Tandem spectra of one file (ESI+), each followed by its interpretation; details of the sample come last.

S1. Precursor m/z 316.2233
55.054 43 C4H7+
67.054 35
69.070 110 C5H9+
81.070 95 C6H9+
86.096 999 C5H12N+
93.070 60 C7H9+
97.101 44 C7H13+
121.101 105 C9H13+
122.104 60
132.102 60 C6H14NO2+
139.112 152 C9H15O+
140.115 43
157.133 498 C8H17N2O+
185.129 270 C9H17N2O2+
203.127 194 C10H19O4+
204.131 86
259.189 50
260.194 62
Interpretation: Ion C15H30N3O4+, likely [M+H]+ of C15H29N3O4; structure open. tR 4.1 min.

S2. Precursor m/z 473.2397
60.056 84
70.065 425 C4H8N+
72.081 536 C4H10N+
84.044 110 C4H6NO+
84.081 102 C5H10N+
86.096 817 C5H12N+
97.076 70 C5H9N2+
101.071 66 C4H9N2O+
107.049 93 C7H7O+
114.103 389 C5H12N3+
120.080 83 C8H10N+
131.129 105 C5H15N4+
195.080 55 C14H11O+
223.075 219 C15H11O2+
255.101 364 C16H15O3+
297.111 248 C16H15N3O3+•
428.263 82
473.240 999 precursor
Interpretation: Ion C24H33N4O6+, likely [M+H]+ of C24H32N4O6; structure open. This scan alone may not settle the call. tR 4.1 min.

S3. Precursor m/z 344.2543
55.054 31
69.070 56 C5H9+
70.065 30
72.081 413 C4H10N+
86.096 999 C5H12N+
132.102 22
185.165 352 C10H21N2O+
199.180 109 C11H23N2O+
213.160 189 C11H21N2O2+
227.175 51 C12H23N2O2+
231.169 33
245.187 20
Interpretation: [M+H]+ of C17H33N3O4; a weak lead is Val-Leu-Ile, CCC(C)C(NC(=O)C(CC(C)C)NC(=O)C(N)C(C)C)C(=O)O or something close to it. Likely class: Polypeptides. tR 4.1 min.

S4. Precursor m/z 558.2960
56.050 114 C3H6N+
61.011 43 C2H5S+
70.065 999 C4H8N+
72.081 59 C4H10N+
74.060 72 C3H8NO+
84.044 39
84.081 40
86.096 156 C5H12N+
104.053 229 C4H10NS+
153.103 32
155.119 26
171.113 99 C8H15N2O2+
199.107 96 C9H15N2O3+
229.100 26
229.154 365 C11H21N2O3+
330.147 68 C14H24N3O4S+
360.194 99 C16H30N3O4S+
558.299 146 precursor
Interpretation: Ion C25H44N5O7S+, likely [M+H]+ of C25H43N5O7S; structure open. Likely class: Polypeptides. This scan alone may not settle the call. tR 4.2 min.
Ranked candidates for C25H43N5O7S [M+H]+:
0.16 CCC(C)C(NC(=O)C1CCCN1C(=O)C(CCSC)NC(=O)C1CCCN1C(=O)C(N)C(C)O)C(=O)O (in silico)
0.84 something else

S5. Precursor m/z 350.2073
54.032 21
86.096 614 C5H12N+
115.039 28
120.081 248 C8H10N+
130.065 999 C9H8N+
144.010 28
157.133 273 C8H17N2O+
166.086 140 C9H12NO2+
185.128 184 C9H17N2O2+
186.025 33
237.123 38
Interpretation: [M+H]+ of C18H27N3O4; a weak lead is Ile-Ala-Phe, CCC(C)C(N)C(=O)NC(C)C(=O)NC(Cc1ccccc1)C(=O)O or something close to it. Likely class: Polypeptides. tR 4.2 min.
Ranked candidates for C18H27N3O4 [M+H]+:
0.69 Ile-Ala-Phe, CCC(C)C(N)C(=O)NC(C)C(=O)NC(Cc1ccccc1)C(=O)O
0.06 Leu-Ala-Phe, CC(C)CC(N)C(=O)NC(C)C(=O)NC(Cc1ccccc1)C(=O)O
0.25 something else

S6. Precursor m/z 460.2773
56.050 31
70.065 113 C4H8N+
72.081 74 C4H10N+
74.060 129 C3H8NO+
84.081 34
86.096 999 C5H12N+
99.044 31
118.086 40
131.081 62 C5H11N2O2+
132.102 70 C6H14NO2+
143.118 69 C7H15N2O+
159.076 100 C6H11N2O3+
189.123 42 C8H17N2O3+
227.138 51 C11H19N2O3+
272.160 101 C12H22N3O4+
302.206 38
329.181 53 C14H25N4O5+
460.276 63 precursor
Interpretation: Tentative composition C20H38N5O7+. tR 4.2 min.

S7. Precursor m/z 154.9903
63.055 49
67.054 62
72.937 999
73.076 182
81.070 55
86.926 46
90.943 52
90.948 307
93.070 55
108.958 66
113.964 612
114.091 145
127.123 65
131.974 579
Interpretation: Likely inorganic or metal-containing ion. tR 4.2 min.

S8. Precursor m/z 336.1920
56.047 46
86.096 999 C5H12N+
93.070 53 C7H9+
120.042 62
120.081 740 C8H10N+
142.181 66
143.118 710 C7H15N2O+
146.061 67 C9H8NO+
166.085 382 C9H12NO2+
171.113 140 C8H15N2O2+
211.916 63
254.096 183
294.038 60
294.168 63
Interpretation: [M+H]+ of C17H25N3O4; a weak lead is Gly-Leu-Phe, CC(C)CC(NC(=O)CN)C(=O)NC(Cc1ccccc1)C(=O)O or something close to it. tR 4.3 min.
Ranked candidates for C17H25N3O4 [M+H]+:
0.22 Gly-Ile-Phe, CCC(C)C(NC(=O)CN)C(=O)NC(Cc1ccccc1)C(=O)O
0.19 Gly-Leu-Phe, CC(C)CC(NC(=O)CN)C(=O)NC(Cc1ccccc1)C(=O)O
0.59 something else

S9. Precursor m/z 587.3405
69.070 50 C5H9+
70.065 217 C4H8N+
72.081 127 C4H10N+
84.081 70 C5H10N+
85.040 42 C3H5N2O+
86.096 999 C5H12N+
88.039 45 C3H6NO2+
145.061 125 C5H9N2O3+
173.055 275 C6H9N2O4+
200.140 104 C9H18N3O2+
216.098 49 C8H14N3O4+
228.134 66 C10H18N3O3+
244.093 341 C9H14N3O5+
327.098 147
329.182 70 C14H25N4O5+
357.176 319 C15H25N4O6+
457.159 142
470.259 115 C21H36N5O7+
Interpretation: Tentative composition C26H47N6O9+. tR 4.3 min.

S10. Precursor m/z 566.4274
69.070 118 C5H9+
79.054 34
86.096 32
96.081 322 C6H10N+
97.065 23
113.107 187 C6H13N2+
114.091 999 C6H12NO+
209.165 327 C12H21N2O+
226.191 118 C12H24N3O+
227.175 76 C12H23N2O2+
228.159 122 C12H22NO3+
322.248 143 C18H32N3O2+
339.274 51 C18H35N4O2+
341.244 43 C18H33N2O4+
435.335 74
453.342 38
548.416 168 C30H54N5O4+ loss of H2O
566.427 951 precursor
Interpretation: Tentatively O=C1CCCCCNC(=O)CCCCCNC(=O)CCCCCNC(=O)CCCCCNC(=O)CCCCCN1 (C30H55N5O5, [M+H]+). tR 4.3 min.
Ranked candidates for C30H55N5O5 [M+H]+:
0.57 O=C1CCCCCNC(=O)CCCCCNC(=O)CCCCCNC(=O)CCCCCNC(=O)CCCCCN1
0.43 something else

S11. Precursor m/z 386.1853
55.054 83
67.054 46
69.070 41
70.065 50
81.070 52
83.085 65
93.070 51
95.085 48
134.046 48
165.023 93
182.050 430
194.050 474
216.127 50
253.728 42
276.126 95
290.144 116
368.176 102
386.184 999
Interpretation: Ranked ion formulas (unconfirmed): C15H34NO6P2+ (82% of fragment height). Losses from the precursor: H2O to 368.176. Small ions: 95.085 C7H11+, 93.070 C7H9+, 83.085 C6H11+, 81.070 C6H9+, 70.065 C4H8N+, 69.070 C5H9+, 67.054 C5H7+, 55.054 C4H7+. tR 4.3 min.

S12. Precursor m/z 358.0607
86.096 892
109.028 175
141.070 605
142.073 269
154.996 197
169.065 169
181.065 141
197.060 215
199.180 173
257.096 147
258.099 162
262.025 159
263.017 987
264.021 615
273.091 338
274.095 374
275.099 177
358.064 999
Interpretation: Likely metal adduct ion. tR 4.4 min.

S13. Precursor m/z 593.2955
70.065 201 C4H8N+
86.096 146 C5H12N+
120.080 89 C8H10N+
122.060 143 C7H8NO+
136.076 346 C8H10NO+
140.070 205 C7H10NO2+
148.075 209 C9H10NO+
164.070 720 C9H10NO2+
166.087 267 C9H12NO2+
239.117 143 C15H15N2O+
251.118 112 C16H15N2O+
287.139 179 C16H19N2O3+
307.165 173 C16H23N2O4+
311.139 741 C18H19N2O3+
312.148 123 C18H20N2O3+•
313.154 213 C18H21N2O3+
452.216 999 C25H30N3O5+
593.294 195 precursor
Interpretation: Ion C32H41N4O7+, likely [M+H]+ of C32H40N4O7; structure open. Likely class: Tetrapyrroles and derivatives. tR 4.4 min.

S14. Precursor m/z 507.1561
70.065 119 C4H8N+
72.045 55 C3H6NO+
72.081 60 C4H10N+
84.044 67 C4H6NO+
85.064 53 C5H9O+
86.097 214 C5H12N+
88.021 53 C3H6NS+
120.081 180 C8H10N+
121.065 999 C8H9O+
124.076 61 C7H10NO+
132.048 56 C5H10NOS+
142.086 103 C7H12NO2+
184.098 65 C9H14NO3+
261.127 281
359.104 78
409.179 740 C20H29N2O5S+ loss of H3PO4
430.174 52
507.152 68 precursor
Interpretation: Ion C20H32N2O9PS+, likely [M+H]+ of C20H31N2O9PS; structure open. Likely class: Carboxylic acids and derivatives. tR 4.4 min.
Ranked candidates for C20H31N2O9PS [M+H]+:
0.08 CC(C(=O)SCCNC(=O)CCNC(=O)C(O)C(C)(C)COP(=O)(O)O)c1ccc(O)cc1 (in silico)
0.03 CC(C)(COP(=O)(O)O)C(O)C(=O)NCCC(=O)NCCSC(=O)CCc1ccc(O)cc1 (in silico)
0.89 something else

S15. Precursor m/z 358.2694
69.070 54 C5H9+
86.096 999 C5H12N+
91.067 67
109.028 58 C6H5O2+
141.070 89 C11H9+
142.073 98
151.039 37
154.996 58
155.999 41
182.068 42
198.063 56
199.180 270 C11H23N2O+
227.175 170 C12H23N2O2+
245.185 51 C12H25N2O3+
258.099 38
263.017 130
264.020 299
274.092 143
Interpretation: Ion C18H36N3O4+, likely [M+H]+ of C18H35N3O4; structure open. tR 4.4 min.
Ranked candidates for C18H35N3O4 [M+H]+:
0.09 Ile-Ile-Ile, CCC(C)C(N)C(=O)NC(C(=O)NC(C(=O)O)C(C)CC)C(C)CC
0.08 Leu-leu-leu, CC(C)CC(N)C(=O)NC(CC(C)C)C(=O)NC(CC(C)C)C(=O)O
0.04 Ile-Leu-Ile, CCC(C)C(N)C(=O)NC(CC(C)C)C(=O)NC(C(=O)O)C(C)CC
0.03 Ile-Ile-Leu, CCC(C)C(N)C(=O)NC(C(=O)NC(CC(C)C)C(=O)O)C(C)CC
0.76 something else

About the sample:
Species: Mus musculus
MS platform: Q Exactive
Study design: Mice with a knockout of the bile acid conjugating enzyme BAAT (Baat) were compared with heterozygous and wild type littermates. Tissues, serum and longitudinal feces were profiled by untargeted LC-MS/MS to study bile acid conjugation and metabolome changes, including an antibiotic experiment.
Genotype: heterozygous Baat knockout
Material: feces
Extract: 70% methanol
Title: BAAT knockout mouse metabolome
